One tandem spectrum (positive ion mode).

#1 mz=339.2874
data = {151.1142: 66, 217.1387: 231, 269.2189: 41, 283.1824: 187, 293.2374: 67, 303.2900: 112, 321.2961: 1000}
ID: Composition C21H39O3+; not identified further. A better scan would help confirm this. Much of the strong signal is not assigned to this ion. RT = 14.2 min

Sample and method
Species: Homo sapiens
Acquired on: LTQ Orbitrap Velos
Sample metadata: material: primary human microvascular endothelial cells; method: lipidomics, positive mode, HSS T3 column, LTQ Orbitrap Velos; extract: MPLEx chloroform phase (lipids); time: 24 h; treatment: icMERS-CoV infection
Dataset: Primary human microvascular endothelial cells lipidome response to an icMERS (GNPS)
